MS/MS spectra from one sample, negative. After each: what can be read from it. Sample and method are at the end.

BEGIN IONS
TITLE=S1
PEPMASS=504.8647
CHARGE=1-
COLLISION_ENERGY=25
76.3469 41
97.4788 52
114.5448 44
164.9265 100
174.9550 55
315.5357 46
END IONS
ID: Likely inorganic or metal-containing ion. This scan alone may not settle the call. Confidence 0.78. tR 23.9 min.

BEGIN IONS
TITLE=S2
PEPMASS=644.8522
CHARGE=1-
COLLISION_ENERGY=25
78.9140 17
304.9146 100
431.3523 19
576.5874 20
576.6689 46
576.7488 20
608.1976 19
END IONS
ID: Likely inorganic or metal-containing ion. Confidence 0.65. tR 24.0 min.

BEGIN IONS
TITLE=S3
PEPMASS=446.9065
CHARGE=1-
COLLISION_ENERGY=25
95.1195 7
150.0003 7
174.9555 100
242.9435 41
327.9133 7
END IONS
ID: Likely inorganic or metal-containing ion. Confidence 0.65. tR 24.0 min.

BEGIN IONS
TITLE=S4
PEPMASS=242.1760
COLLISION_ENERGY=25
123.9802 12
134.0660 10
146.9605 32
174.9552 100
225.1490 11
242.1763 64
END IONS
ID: Ion formula probably C13H24NO3-. This spectrum alone may not be enough to confirm it. Much of the strong signal is not assigned to this ion. tR 23.9 min.

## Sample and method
Sample origin: Homo sapiens
Instrument: Thermo Q Exactive Orbitrap
Run details: blank or medium control
Run details: method: negative ion mode; medium: DMEM with 10% fetal bovine serum; strain: RCC4; extract: methanol-chloroform lipid extraction; genotype: control shRNA (shNC); material: renal cancer cells
Project: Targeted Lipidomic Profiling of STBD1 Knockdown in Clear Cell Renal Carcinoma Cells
